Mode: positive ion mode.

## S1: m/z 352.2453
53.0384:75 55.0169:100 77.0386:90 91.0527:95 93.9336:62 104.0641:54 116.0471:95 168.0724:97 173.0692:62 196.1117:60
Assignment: By mass alone: 77.0386 C6H5+, 55.0169 C3H3O+. RT = 1.6 min

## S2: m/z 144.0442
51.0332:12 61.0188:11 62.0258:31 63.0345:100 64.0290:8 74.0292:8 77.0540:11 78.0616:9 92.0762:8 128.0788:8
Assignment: The ion is C9H6NO+. This scan alone may not settle the call. Much of the strong signal is not assigned to this ion. RT = 1.6 min

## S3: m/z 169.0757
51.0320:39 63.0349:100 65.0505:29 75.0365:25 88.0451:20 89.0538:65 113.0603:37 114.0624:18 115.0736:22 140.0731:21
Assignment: The ion is C11H9N2+. This scan alone may not settle the call. Much of the strong signal is not assigned to this ion. RT = 1.6 min

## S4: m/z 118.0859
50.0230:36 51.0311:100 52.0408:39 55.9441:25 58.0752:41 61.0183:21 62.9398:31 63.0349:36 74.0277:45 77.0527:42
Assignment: The ion is C5H12NO2+. Much of the strong signal is not assigned to this ion. RT = 1.6 min

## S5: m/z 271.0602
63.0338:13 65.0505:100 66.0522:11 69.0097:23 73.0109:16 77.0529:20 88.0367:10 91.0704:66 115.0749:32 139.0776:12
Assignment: The ion is C15H11O5+. This scan alone may not settle the call. Much of the strong signal is not assigned to this ion. RT = 1.6 min

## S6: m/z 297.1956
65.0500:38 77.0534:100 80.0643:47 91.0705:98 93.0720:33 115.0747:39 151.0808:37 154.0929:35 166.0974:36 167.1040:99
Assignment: Best ion formula, uncertain: C19H25N2O+. This scan alone may not settle the call. Much of the strong signal is not assigned to this ion. RT = 1.6 min

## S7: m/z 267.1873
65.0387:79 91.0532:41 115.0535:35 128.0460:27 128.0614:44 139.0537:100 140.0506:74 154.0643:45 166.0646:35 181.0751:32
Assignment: Likely calcium adduct ion: CaC14H29NO+. RT = 1.7 min

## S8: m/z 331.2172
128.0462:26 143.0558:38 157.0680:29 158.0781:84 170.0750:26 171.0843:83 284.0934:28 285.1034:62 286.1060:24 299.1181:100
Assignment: Best ion formula, uncertain: C23H27N2+. This scan alone may not settle the call. Much of the strong signal is not assigned to this ion. RT = 1.7 min

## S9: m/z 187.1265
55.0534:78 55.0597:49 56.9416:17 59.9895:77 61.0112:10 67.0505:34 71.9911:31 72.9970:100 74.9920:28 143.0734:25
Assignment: Likely formula C9H18N2S ([M+H]+, ion C9H19N2S+). This scan alone may not settle the call. RT = 1.8 min.
Annotated peaks: 55.0534: C4H7+; 59.9895: CH2NS+; 61.0112: C2H5S+; 71.9911: C2H2NS+

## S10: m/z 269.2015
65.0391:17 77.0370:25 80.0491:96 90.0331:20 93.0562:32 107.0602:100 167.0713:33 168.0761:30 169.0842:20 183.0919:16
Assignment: [M+H]+ of C18H24N2, probably 6PPD, CC(C)CC(C)Nc1ccc(Nc2ccccc2)cc1. Likely class: Organonitrogen compounds. RT = 1.8 min.
Ranked candidates for C18H24N2 [M+H]+: 6PPD, CC(C)CC(C)Nc1ccc(Nc2ccccc2)cc1, p=86%; 4-N-hexan-2-yl-1-N-phenylbenzene-1,4-diamine, CCCCC(C)Nc1ccc(Nc2ccccc2)cc1, p=4%; other, p=10%
Annotated peaks: 65.0391: C5H5+; 77.0370: C6H5+ phenyl; 80.0491: C5H6N+; 90.0331: C6H4N+; 107.0602: C6H7N2+; 183.0919: C12H11N2+ (loss of C6H14)

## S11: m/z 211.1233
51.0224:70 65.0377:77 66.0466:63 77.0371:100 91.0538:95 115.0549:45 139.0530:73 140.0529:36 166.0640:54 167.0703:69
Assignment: Likely formula C14H14N2 ([M+H]+, ion C14H15N2+). RT = 1.8 min.
Ranked candidates for C14H14N2 [M+H]+: N,N-diphenylaziridin-1-amine, c1ccc(N(c2ccccc2)N2CC2)cc1, p=7%; 2-ethenyl-1,1-diphenylhydrazine, C=CNN(c1ccccc1)c1ccccc1, p=5%; other, p=88%
Annotated peaks: 51.0224: C4H3+; 65.0377: C5H5+; 77.0371: C6H5+; 91.0538: C7H7+; 115.0549: C9H7+ (loss of C5H8N2); 139.0530: C11H7+ (loss of C3H8N2); 166.0640: C12H8N+ (loss of C2H7N)

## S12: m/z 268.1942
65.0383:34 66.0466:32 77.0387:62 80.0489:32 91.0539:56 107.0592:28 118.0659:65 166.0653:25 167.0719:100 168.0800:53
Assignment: No confident match or formula. RT = 1.8 min

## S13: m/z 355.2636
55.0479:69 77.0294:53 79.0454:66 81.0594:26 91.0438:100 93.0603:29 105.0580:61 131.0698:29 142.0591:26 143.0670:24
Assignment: Best ion formula, uncertain: C24H35O2+. Another ion of the same compound would help confirm this. Much of the strong signal is not assigned to this ion. RT = 1.9 min

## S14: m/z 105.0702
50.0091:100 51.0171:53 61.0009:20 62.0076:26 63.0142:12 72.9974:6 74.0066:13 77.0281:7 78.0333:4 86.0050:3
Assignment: The ion is C8H9+. Much of the strong signal is not assigned to this ion. RT = 1.9 min

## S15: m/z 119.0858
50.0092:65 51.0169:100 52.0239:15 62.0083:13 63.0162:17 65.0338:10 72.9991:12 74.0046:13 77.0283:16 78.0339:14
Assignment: The ion is C9H11+. Much of the strong signal is not assigned to this ion. RT = 2.1 min

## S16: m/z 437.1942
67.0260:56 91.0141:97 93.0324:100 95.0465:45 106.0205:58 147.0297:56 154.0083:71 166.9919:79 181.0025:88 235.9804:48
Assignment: Best ion formula, uncertain: C24H30NaO6+. This scan alone may not settle the call. Much of the strong signal is not assigned to this ion. RT = 2.2 min

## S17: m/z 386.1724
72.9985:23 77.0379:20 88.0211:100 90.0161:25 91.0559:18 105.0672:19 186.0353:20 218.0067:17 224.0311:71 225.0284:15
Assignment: Unassigned. RT = 2.2 min

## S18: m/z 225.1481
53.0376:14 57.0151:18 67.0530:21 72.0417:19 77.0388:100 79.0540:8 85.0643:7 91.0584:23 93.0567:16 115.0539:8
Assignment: Likely formula C13H20O3 ([M+H]+, ion C13H21O3+). RT = 2.2 min.
Ranked candidates for C13H20O3 [M+H]+: febuprol, CCCCOCC(O)COc1ccccc1, p=36%; other, p=64%
Annotated peaks: 53.0376: C4H5+; 67.0530: C5H7+; 77.0388: C6H5+; 79.0540: C6H7+; 85.0643: C5H9O+; 115.0539: C9H7+

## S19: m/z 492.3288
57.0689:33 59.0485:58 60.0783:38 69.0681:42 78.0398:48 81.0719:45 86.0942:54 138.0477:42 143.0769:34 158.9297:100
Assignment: By mass alone: 69.0681 C5H9+, 59.0485 C3H7O+, 57.0689 C4H9+. RT = 2.3 min

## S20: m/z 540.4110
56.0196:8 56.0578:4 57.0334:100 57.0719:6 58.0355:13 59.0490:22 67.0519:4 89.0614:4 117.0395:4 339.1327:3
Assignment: By mass alone: 59.0490 C3H7O+, 57.0334 C3H5O+. RT = 2.3 min

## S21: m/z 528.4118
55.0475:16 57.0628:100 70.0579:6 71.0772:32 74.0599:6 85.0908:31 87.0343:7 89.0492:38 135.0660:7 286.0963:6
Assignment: Best ion formula, uncertain: C26H58NO9+. This scan alone may not settle the call. Much of the strong signal is not assigned to this ion. RT = 2.3 min

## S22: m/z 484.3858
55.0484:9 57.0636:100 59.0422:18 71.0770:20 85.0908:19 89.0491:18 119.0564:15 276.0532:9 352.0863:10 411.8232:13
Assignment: Best ion formula, uncertain: C24H54NO8+. This scan alone may not settle the call. Much of the strong signal is not assigned to this ion. RT = 2.3 min

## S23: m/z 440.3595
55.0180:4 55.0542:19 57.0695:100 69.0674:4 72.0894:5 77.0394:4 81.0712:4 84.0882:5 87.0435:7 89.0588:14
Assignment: Likely formula C22H46O7 ([M+NH4]+, ion C22H50NO7+). Likely class: Organooxygen compounds. RT = 2.3 min.
Ranked candidates for C22H46O7 [M+NH4]+: CCCCCCCCCCOCCOCCOCCOCCOCCOCCO, p=50%; other, p=50%
Annotated peaks: 55.0180: C3H3O+; 55.0542: C4H7+; 57.0695: C4H9+; 77.0394: C6H5+; 81.0712: C6H9+; 87.0435: C4H7O2+; 89.0588: C4H9O2+

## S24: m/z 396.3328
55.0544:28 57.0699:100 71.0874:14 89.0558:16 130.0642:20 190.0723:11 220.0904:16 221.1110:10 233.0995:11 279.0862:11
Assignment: Likely formula C20H42O6 ([M+NH4]+, ion C20H46NO6+). This scan alone may not settle the call. RT = 2.3 min.
Ranked candidates for C20H42O6 [M+NH4]+: 2-[2-[2-[2-(2-decoxyethoxy)ethoxy]ethoxy]ethoxy]ethanol, CCCCCCCCCCOCCOCCOCCOCCOCCO, p=27%; 2-[2-[12-[2-(2-hydroxyethoxy)ethoxy]dodecoxy]ethoxy]ethanol, OCCOCCOCCCCCCCCCCCCOCCOCCO, p=6%; other, p=67%
Annotated peaks: 55.0544: C4H7+; 57.0699: C4H9+

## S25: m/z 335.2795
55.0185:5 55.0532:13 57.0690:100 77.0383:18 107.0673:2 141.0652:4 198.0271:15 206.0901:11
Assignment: Best ion formula, uncertain: C18H39O5+. RT = 2.4 min.
Ranked candidates for C18H38O5 [M+H]+: 2-[2-[2-(2-decoxyethoxy)ethoxy]ethoxy]ethanol, CCCCCCCCCCOCCOCCOCCOCCO, p=25%; 2-[2-[2-[2-(8-methylnonoxy)ethoxy]ethoxy]ethoxy]ethanol, CC(C)CCCCCCCOCCOCCOCCOCCO, p=4%; 2-[2-[2-[2-(3-methylnonoxy)ethoxy]ethoxy]ethoxy]ethanol, CCCCCCC(C)CCOCCOCCOCCOCCO, p=3%; other, p=68%
Annotated peaks: 55.0185: C3H3O+; 55.0532: C4H7+; 57.0690: C4H9+; 77.0383: C6H5+

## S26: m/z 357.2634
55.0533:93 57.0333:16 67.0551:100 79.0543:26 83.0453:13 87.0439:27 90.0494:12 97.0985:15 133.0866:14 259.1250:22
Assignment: Best ion formula, uncertain: C18H38NaO5+. Another ion of the same compound would help confirm this. RT = 2.4 min.
Annotated peaks: 55.0533: C4H7+; 57.0333: C3H5O+; 67.0551: C5H7+; 79.0543: C6H7+; 83.0453: C3H8NaO+; 87.0439: C4H7O2+

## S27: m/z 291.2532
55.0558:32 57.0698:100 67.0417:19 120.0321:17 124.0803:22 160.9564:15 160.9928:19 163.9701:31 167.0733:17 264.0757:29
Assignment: Best ion formula, uncertain: C16H35O4+. This scan alone may not settle the call. Much of the strong signal is not assigned to this ion. RT = 2.4 min

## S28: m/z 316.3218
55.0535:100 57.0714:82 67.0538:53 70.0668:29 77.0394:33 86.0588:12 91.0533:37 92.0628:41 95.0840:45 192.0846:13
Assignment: The ion is C19H42NO2+. This scan alone may not settle the call. RT = 2.4 min

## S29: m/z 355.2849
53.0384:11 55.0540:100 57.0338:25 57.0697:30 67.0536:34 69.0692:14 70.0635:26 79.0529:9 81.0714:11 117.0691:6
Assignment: By mass alone: 70.0635 C4H8N+, 69.0692 C5H9+, 57.0697 C4H9+, 57.0338 C3H5O+, 55.0540 C4H7+. Possible markers: 70.0635 (proline immonium). RT = 2.4 min

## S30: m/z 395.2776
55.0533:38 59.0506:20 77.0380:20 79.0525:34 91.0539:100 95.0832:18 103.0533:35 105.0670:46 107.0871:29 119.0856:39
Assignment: Likely formula C23H38O5 ([M+H]+, ion C23H39O5+). This scan alone may not settle the call. RT = 2.4 min.
Ranked candidates for C23H38O5 [M+H]+: Gemeprost, CCCCC(C)(C)C(O)C=CC1C(O)CC(=O)C1CCCCC=CC(=O)OC, p=18%; other, p=82%
Annotated peaks: 55.0533: C4H7+; 77.0380: C6H5+; 79.0525: C6H7+; 91.0539: C7H7+; 103.0533: C8H7+; 119.0856: C9H11+

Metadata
Source: Antarctic bacteria
Acquired on: Agilent QTOF
Study: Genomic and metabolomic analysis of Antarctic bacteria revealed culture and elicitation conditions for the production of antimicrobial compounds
